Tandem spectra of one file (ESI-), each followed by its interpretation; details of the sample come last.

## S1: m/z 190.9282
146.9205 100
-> Likely inorganic or metal-containing ion. Confidence 0.65. Observed at 507 s. Energy setting: 35.

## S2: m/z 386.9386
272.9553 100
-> Likely inorganic or metal-containing ion. A better scan would help confirm this. Confidence 0.78. Observed at 556 s. Energy setting: 35.

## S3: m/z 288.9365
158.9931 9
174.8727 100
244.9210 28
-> Likely inorganic or metal-containing ion. Confidence 0.65. Observed at 585 s. Energy setting: 35.

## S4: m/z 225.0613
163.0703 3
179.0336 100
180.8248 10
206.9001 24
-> Ion formula probably C7H13O8-. Another ion of the same compound would help confirm this. Some main peaks are unassigned, so the spectrum may be mixed. Observed at 493 s. Energy setting: 35.

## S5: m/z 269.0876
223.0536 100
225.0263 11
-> Composition C9H17O9-; not identified further. A better scan would help confirm this. Some main peaks are unassigned, so the spectrum may be mixed. Observed at 497 s. Energy setting: 35.

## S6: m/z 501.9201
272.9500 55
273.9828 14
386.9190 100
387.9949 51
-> Likely inorganic or metal-containing ion. Confidence 0.65. Observed at 585 s. Energy setting: 35.

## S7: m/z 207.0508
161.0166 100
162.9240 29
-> Composition C7H11O7-; not identified further. A better scan would help confirm this. Some main peaks are unassigned, so the spectrum may be mixed. Observed at 515 s. Energy setting: 35.

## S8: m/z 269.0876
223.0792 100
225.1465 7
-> Ion formula probably C9H17O9-. Another ion of the same compound would help confirm this. Observed at 524 s. Energy setting: 35.

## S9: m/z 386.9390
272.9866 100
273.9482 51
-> Likely inorganic or metal-containing ion. A better scan would help confirm this. Confidence 0.78. Observed at 575 s. Energy setting: 35.

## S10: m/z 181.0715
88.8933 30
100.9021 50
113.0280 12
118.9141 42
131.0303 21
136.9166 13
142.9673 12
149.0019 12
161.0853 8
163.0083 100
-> Ion formula probably C6H13O6-. A better scan would help confirm this. Some main peaks are unassigned, so the spectrum may be mixed. Observed at 488 s. Energy setting: 35.

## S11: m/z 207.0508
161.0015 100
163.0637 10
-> Composition C7H11O7-; not identified further. A better scan would help confirm this. Some main peaks are unassigned, so the spectrum may be mixed. Observed at 547 s. Energy setting: 35.

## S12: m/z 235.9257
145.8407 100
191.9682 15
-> Likely inorganic or metal-containing ion. Confidence 0.65. Observed at 526 s. Energy setting: 35.

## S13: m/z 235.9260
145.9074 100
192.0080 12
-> Likely inorganic or metal-containing ion. Confidence 0.80. Observed at 493 s. Energy setting: 35.

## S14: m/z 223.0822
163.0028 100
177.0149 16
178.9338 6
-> Ion formula probably C8H15O7-. A better scan would help confirm this. Some main peaks are unassigned, so the spectrum may be mixed. Observed at 516 s. Energy setting: 35.

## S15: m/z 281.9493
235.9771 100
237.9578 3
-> Likely inorganic or metal-containing ion. Confidence 0.65. Observed at 549 s. Energy setting: 35.

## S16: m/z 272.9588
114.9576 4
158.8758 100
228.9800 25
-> Likely inorganic or metal-containing ion. A better scan would help confirm this. Confidence 0.78. Observed at 589 s. Energy setting: 35.

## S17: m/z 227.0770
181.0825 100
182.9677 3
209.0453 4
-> Ion formula probably C7H15O8-. Another ion of the same compound would help confirm this. Some main peaks are unassigned, so the spectrum may be mixed. Observed at 529 s. Energy setting: 35.

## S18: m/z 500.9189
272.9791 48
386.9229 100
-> Likely inorganic or metal-containing ion. Confidence 0.80. Observed at 570 s. Energy setting: 35.

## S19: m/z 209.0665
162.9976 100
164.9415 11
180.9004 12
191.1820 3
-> Ion formula probably C7H13O7-. A better scan would help confirm this. Some main peaks are unassigned, so the spectrum may be mixed. Observed at 507 s. Energy setting: 35.

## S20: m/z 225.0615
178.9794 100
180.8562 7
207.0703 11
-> Ion formula probably C7H13O8-. A better scan would help confirm this. Some main peaks are unassigned, so the spectrum may be mixed. Observed at 525 s. Energy setting: 35.

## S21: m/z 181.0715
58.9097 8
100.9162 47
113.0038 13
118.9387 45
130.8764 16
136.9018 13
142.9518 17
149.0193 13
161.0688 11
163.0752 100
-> Composition C6H13O6-; not identified further. A better scan would help confirm this. Some main peaks are unassigned, so the spectrum may be mixed. Observed at 521 s. Energy setting: 35.

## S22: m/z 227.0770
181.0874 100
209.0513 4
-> Composition C7H15O8-; not identified further. A better scan would help confirm this. Some main peaks are unassigned, so the spectrum may be mixed. Observed at 493 s. Energy setting: 35.

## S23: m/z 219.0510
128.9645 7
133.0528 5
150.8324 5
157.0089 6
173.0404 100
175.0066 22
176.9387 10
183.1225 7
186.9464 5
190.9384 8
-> Ion formula probably C8H11O7-. Some main peaks are unassigned, so the spectrum may be mixed. Observed at 512 s. Energy setting: 35.

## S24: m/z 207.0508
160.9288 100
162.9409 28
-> Ion formula probably C7H11O7-. A better scan would help confirm this. Some main peaks are unassigned, so the spectrum may be mixed. Observed at 483 s. Energy setting: 35.

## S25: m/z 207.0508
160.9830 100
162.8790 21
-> Ion formula probably C7H11O7-. A better scan would help confirm this. Some main peaks are unassigned, so the spectrum may be mixed. Observed at 478 s. Energy setting: 35.

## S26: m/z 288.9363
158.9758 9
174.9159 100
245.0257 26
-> Likely inorganic or metal-containing ion. Confidence 0.65. Observed at 562 s. Energy setting: 35.

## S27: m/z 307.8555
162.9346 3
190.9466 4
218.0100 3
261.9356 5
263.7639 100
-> Likely inorganic or metal-containing ion. Confidence 0.65. Observed at 508 s. Energy setting: 35.

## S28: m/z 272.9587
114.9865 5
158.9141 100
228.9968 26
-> Likely inorganic or metal-containing ion. Confidence 0.65. Observed at 565 s. Energy setting: 35.

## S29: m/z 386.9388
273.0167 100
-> Likely inorganic or metal-containing ion. A better scan would help confirm this. Confidence 0.78. Observed at 566 s. Energy setting: 35.

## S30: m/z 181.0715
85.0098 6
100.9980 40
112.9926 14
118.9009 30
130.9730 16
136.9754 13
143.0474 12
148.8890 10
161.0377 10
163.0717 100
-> Ion formula probably C6H13O6-. Some main peaks are unassigned, so the spectrum may be mixed. Observed at 553 s. Energy setting: 35.

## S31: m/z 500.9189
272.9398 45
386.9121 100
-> Likely inorganic or metal-containing ion. A better scan would help confirm this. Confidence 0.78. Observed at 575 s. Energy setting: 35.

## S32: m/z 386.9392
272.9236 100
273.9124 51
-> Likely inorganic or metal-containing ion. A better scan would help confirm this. Confidence 0.78. Observed at 580 s. Energy setting: 35.

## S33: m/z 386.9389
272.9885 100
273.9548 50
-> Likely inorganic or metal-containing ion. A better scan would help confirm this. Confidence 0.78. Observed at 570 s. Energy setting: 35.

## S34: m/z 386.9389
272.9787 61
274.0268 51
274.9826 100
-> Likely inorganic or metal-containing ion. Confidence 0.80. Observed at 570 s. Energy setting: 35.

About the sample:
Listed for the study as a whole: Petroselinum crispum, blank sample
MS platform: LTQ-FT (Thermo Fisher Scientific)
Run details: tissue: shoot; organism: Petroselinum crispum; cultivar: Paramount; treatment: cultivation shelf grown
Title: LC-MS analysis of parsley
Accession: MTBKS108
